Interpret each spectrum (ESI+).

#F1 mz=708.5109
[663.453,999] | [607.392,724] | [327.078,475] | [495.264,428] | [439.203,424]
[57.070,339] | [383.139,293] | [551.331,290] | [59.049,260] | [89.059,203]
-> Neutral losses: C2H7N to 663.453. Small ions: 89.059 C4H9O2+, 59.049 C3H7O+, 57.070 C4H9+. Elutes at 9.1 min.

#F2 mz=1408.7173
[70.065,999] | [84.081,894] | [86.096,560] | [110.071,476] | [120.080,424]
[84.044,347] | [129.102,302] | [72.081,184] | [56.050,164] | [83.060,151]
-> Small ions: 129.102 C6H13N2O+, 120.080 C8H10N+, 110.071 C5H8N3+, 86.096 C5H12N+, 84.081 C5H10N+, 84.044 C4H6NO+, 83.060 C4H7N2+, 72.081 C4H10N+, 70.065 C4H8N+, 56.050 C3H6N+. Elutes at 6.4 min.

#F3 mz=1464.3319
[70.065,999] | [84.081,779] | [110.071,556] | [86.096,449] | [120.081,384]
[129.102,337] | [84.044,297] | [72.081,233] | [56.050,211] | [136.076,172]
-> Small ions: 136.076 C8H10NO+, 129.102 C6H13N2O+, 120.081 C8H10N+, 110.071 C5H8N3+, 86.096 C5H12N+, 84.081 C5H10N+, 84.044 C4H6NO+, 72.081 C4H10N+, 70.065 C4H8N+, 56.050 C3H6N+. Elutes at 6.3 min.

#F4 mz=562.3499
[104.107,999] (C5H14NO+) | [184.073,890] (C5H15NO4P+) | [86.096,520] (C5H12N+) | [544.339,429] (C28H51NO7P+ loss of H2O) | [125.000,326] (C2H6O4P+)
[60.081,134] (C3H10N+) | [71.073,82]
-> Likely the lipid PC 20:2 (C28H52NO8P, [M+H]+). Elutes at 6.5 min.

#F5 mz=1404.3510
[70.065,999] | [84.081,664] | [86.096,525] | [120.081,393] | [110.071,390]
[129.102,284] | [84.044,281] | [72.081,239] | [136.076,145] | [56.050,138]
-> Small ions: 136.076 C8H10NO+, 129.102 C6H13N2O+, 120.081 C8H10N+, 110.071 C5H8N3+, 86.096 C5H12N+, 84.081 C5H10N+, 84.044 C4H6NO+, 72.081 C4H10N+, 70.065 C4H8N+, 56.050 C3H6N+. Elutes at 7.0 min.

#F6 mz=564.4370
[104.107,999] (C5H14NO+) | [86.096,330] (C5H12N+) | [564.439,270] (precursor) | [125.000,188] (C2H6O4P+) | [184.073,171] (C5H15NO4P+)
[60.081,136] (C3H10N+) | [71.073,64]
-> Ion C30H63NO6P+, likely [M+H]+ of C30H62NO6P; structure open. Likely class: Glycerophospholipids. Elutes at 9.0 min.

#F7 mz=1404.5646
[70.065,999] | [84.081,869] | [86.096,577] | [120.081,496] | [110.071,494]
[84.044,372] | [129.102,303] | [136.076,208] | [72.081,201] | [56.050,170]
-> Small ions: 136.076 C8H10NO+, 129.102 C6H13N2O+, 120.081 C8H10N+, 110.071 C5H8N3+, 86.096 C5H12N+, 84.081 C5H10N+, 84.044 C4H6NO+, 72.081 C4H10N+, 70.065 C4H8N+, 56.050 C3H6N+. Elutes at 6.4 min.

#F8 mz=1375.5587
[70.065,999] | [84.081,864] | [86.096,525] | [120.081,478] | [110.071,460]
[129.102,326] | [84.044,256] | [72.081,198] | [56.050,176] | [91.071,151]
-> Small ions: 129.102 C6H13N2O+, 120.081 C8H10N+, 110.071 C5H8N3+, 86.096 C5H12N+, 84.081 C5H10N+, 84.044 C4H6NO+, 72.081 C4H10N+, 70.065 C4H8N+, 56.050 C3H6N+. Elutes at 7.0 min.

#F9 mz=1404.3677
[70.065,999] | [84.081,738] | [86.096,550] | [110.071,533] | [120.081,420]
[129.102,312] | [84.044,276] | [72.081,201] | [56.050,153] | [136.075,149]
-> Small ions: 136.075 C8H10NO+, 129.102 C6H13N2O+, 120.081 C8H10N+, 110.071 C5H8N3+, 86.096 C5H12N+, 84.081 C5H10N+, 84.044 C4H6NO+, 72.081 C4H10N+, 70.065 C4H8N+, 56.050 C3H6N+. Elutes at 6.7 min.

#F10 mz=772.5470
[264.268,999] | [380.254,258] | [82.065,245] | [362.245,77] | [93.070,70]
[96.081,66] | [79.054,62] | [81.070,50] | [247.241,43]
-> Small ions: 96.081 C6H10N+, 93.070 C7H9+, 82.065 C5H8N+, 81.070 C6H9+, 79.054 C6H7+. Elutes at 6.9 min.

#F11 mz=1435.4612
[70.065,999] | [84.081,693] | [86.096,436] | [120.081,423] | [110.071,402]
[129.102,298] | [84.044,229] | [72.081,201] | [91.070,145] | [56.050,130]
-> Small ions: 129.102 C6H13N2O+, 120.081 C8H10N+, 110.071 C5H8N3+, 86.096 C5H12N+, 84.081 C5H10N+, 84.044 C4H6NO+, 72.081 C4H10N+, 70.065 C4H8N+, 56.050 C3H6N+. Elutes at 7.0 min.

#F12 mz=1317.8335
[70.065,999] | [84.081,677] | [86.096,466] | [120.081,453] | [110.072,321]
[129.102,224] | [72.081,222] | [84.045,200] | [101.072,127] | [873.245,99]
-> Small ions: 129.102 C6H13N2O+, 120.081 C8H10N+, 110.072 C5H8N3+, 86.096 C5H12N+, 84.081 C5H10N+, 84.045 C4H6NO+, 72.081 C4H10N+, 70.065 C4H8N+. Elutes at 6.5 min.

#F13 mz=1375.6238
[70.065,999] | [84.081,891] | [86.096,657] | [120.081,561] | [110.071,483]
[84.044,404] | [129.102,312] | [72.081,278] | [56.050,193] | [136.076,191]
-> Small ions: 136.076 C8H10NO+, 129.102 C6H13N2O+, 120.081 C8H10N+, 110.071 C5H8N3+, 86.096 C5H12N+, 84.081 C5H10N+, 84.044 C4H6NO+, 72.081 C4H10N+, 70.065 C4H8N+, 56.050 C3H6N+. Elutes at 7.1 min.

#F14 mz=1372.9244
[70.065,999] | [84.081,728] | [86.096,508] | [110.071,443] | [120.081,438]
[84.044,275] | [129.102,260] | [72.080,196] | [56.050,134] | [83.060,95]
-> Small ions: 129.102 C6H13N2O+, 120.081 C8H10N+, 110.071 C5H8N3+, 86.096 C5H12N+, 84.081 C5H10N+, 84.044 C4H6NO+, 83.060 C4H7N2+, 72.080 C4H10N+, 70.065 C4H8N+, 56.050 C3H6N+. Elutes at 6.7 min.

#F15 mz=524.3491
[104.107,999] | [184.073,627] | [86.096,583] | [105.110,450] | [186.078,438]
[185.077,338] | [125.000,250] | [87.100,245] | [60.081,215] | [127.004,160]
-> Small ions: 104.107 C5H14NO+, 86.096 C5H12N+, 60.081 C3H10N+. Elutes at 7.3 min.

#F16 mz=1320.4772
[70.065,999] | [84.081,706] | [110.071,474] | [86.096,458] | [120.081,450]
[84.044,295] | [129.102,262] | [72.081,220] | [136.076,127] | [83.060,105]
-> Small ions: 136.076 C8H10NO+, 129.102 C6H13N2O+, 120.081 C8H10N+, 110.071 C5H8N3+, 86.096 C5H12N+, 84.081 C5H10N+, 84.044 C4H6NO+, 83.060 C4H7N2+, 72.081 C4H10N+, 70.065 C4H8N+. Elutes at 6.4 min.

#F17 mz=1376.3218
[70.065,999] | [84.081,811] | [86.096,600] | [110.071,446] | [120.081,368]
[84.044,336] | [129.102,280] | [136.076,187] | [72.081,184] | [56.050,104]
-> Small ions: 136.076 C8H10NO+, 129.102 C6H13N2O+, 120.081 C8H10N+, 110.071 C5H8N3+, 86.096 C5H12N+, 84.081 C5H10N+, 84.044 C4H6NO+, 72.081 C4H10N+, 70.065 C4H8N+, 56.050 C3H6N+. Elutes at 7.1 min.

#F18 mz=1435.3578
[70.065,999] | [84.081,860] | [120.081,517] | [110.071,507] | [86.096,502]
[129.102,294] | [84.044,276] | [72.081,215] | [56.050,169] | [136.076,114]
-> Small ions: 136.076 C8H10NO+, 129.102 C6H13N2O+, 120.081 C8H10N+, 110.071 C5H8N3+, 86.096 C5H12N+, 84.081 C5H10N+, 84.044 C4H6NO+, 72.081 C4H10N+, 70.065 C4H8N+, 56.050 C3H6N+. Elutes at 6.6 min.

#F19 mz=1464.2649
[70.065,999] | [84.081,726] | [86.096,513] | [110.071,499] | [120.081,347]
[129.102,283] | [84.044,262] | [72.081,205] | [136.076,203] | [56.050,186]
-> Small ions: 136.076 C8H10NO+, 129.102 C6H13N2O+, 120.081 C8H10N+, 110.071 C5H8N3+, 86.096 C5H12N+, 84.081 C5H10N+, 84.044 C4H6NO+, 72.081 C4H10N+, 70.065 C4H8N+, 56.050 C3H6N+. Elutes at 6.7 min.

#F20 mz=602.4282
[59.049,999] (C3H7O+) | [104.107,828] (C5H14NO+) | [89.060,613] | [133.086,277] | [86.096,277] (C5H12N+)
[57.070,245] (C4H9+) | [103.075,211] (C5H11O2+) | [101.096,173] (C6H13O+) | [159.138,171] (C9H19O2+) | [147.102,119] (C7H15O3+)
-> Tentative composition C32H60NO9+. This ion alone may not settle the call. Elutes at 7.5 min.

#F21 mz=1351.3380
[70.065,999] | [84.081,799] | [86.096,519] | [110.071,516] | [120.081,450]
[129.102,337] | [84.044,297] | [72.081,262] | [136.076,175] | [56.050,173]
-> Small ions: 136.076 C8H10NO+, 129.102 C6H13N2O+, 120.081 C8H10N+, 110.071 C5H8N3+, 86.096 C5H12N+, 84.081 C5H10N+, 84.044 C4H6NO+, 72.081 C4H10N+, 70.065 C4H8N+, 56.050 C3H6N+. Elutes at 6.5 min.

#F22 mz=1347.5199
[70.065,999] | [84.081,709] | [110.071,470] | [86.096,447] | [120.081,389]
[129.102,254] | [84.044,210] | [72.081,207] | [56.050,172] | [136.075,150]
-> Small ions: 136.075 C8H10NO+, 129.102 C6H13N2O+, 120.081 C8H10N+, 110.071 C5H8N3+, 86.096 C5H12N+, 84.081 C5H10N+, 84.044 C4H6NO+, 72.081 C4H10N+, 70.065 C4H8N+, 56.050 C3H6N+. Elutes at 6.8 min.

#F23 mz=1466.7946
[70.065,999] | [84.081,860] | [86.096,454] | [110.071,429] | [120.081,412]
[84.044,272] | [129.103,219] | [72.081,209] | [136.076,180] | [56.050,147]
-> Small ions: 136.076 C8H10NO+, 129.103 C6H13N2O+, 120.081 C8H10N+, 110.071 C5H8N3+, 86.096 C5H12N+, 84.081 C5H10N+, 84.044 C4H6NO+, 72.081 C4H10N+, 70.065 C4H8N+, 56.050 C3H6N+. Elutes at 7.0 min.

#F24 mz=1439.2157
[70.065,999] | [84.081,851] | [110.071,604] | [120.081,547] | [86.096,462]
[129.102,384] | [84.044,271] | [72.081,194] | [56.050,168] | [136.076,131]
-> Small ions: 136.076 C8H10NO+, 129.102 C6H13N2O+, 120.081 C8H10N+, 110.071 C5H8N3+, 86.096 C5H12N+, 84.081 C5H10N+, 84.044 C4H6NO+, 72.081 C4H10N+, 70.065 C4H8N+, 56.050 C3H6N+. Elutes at 6.6 min.

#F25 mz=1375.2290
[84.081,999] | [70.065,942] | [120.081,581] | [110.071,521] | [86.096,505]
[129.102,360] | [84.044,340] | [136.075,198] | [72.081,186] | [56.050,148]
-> Small ions: 136.075 C8H10NO+, 129.102 C6H13N2O+, 120.081 C8H10N+, 110.071 C5H8N3+, 86.096 C5H12N+, 84.081 C5H10N+, 84.044 C4H6NO+, 72.081 C4H10N+, 70.065 C4H8N+, 56.050 C3H6N+. Elutes at 6.7 min.

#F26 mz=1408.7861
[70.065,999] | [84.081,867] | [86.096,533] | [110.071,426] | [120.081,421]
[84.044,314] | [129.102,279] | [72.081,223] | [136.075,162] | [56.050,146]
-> Small ions: 136.075 C8H10NO+, 129.102 C6H13N2O+, 120.081 C8H10N+, 110.071 C5H8N3+, 86.096 C5H12N+, 84.081 C5H10N+, 84.044 C4H6NO+, 72.081 C4H10N+, 70.065 C4H8N+, 56.050 C3H6N+. Elutes at 6.6 min.

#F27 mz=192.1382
[119.049,999] (C8H7O+ loss of C4H11N) | [192.138,620] (precursor) | [109.065,128] (C7H9O+ loss of C5H9N) | [100.076,54] (C5H10NO+ loss of C7H8) | [159.912,46]
[128.952,44] | [122.157,44] | [112.045,42] | [135.019,41] | [91.066,40]
-> The ion is C12H18NO+. Likely class: Benzene and substituted derivatives. A better scan would help confirm this. Elutes at 9.8 min.

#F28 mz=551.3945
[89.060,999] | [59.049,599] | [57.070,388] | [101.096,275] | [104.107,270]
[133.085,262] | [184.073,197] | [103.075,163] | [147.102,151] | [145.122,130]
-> Small ions: 147.102 C7H15O3+, 145.122 C8H17O2+, 133.085 C6H13O3+, 104.107 C5H14NO+, 103.075 C5H11O2+, 101.096 C6H13O+, 89.060 C4H9O2+, 59.049 C3H7O+, 57.070 C4H9+. Elutes at 7.3 min.

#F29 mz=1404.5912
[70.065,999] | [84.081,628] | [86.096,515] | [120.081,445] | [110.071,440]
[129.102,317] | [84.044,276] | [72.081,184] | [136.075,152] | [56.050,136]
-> Small ions: 136.075 C8H10NO+, 129.102 C6H13N2O+, 120.081 C8H10N+, 110.071 C5H8N3+, 86.096 C5H12N+, 84.081 C5H10N+, 84.044 C4H6NO+, 72.081 C4H10N+, 70.065 C4H8N+, 56.050 C3H6N+. Elutes at 7.5 min.

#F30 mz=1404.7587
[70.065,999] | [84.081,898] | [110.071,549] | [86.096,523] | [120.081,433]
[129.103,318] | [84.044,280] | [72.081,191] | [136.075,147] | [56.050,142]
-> Small ions: 129.103 C6H13N2O+, 120.081 C8H10N+, 110.071 C5H8N3+, 86.096 C5H12N+, 84.081 C5H10N+, 84.044 C4H6NO+, 72.081 C4H10N+, 70.065 C4H8N+, 56.050 C3H6N+. Elutes at 7.1 min.

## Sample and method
Organism or sample type: Mus musculus
Acquired on: Q Exactive
Material: blood serum
Extract: 70% methanol
Data set: BAAT knockout mouse metabolome
Keywords: Mouse, bile acid, BAAT
Accession: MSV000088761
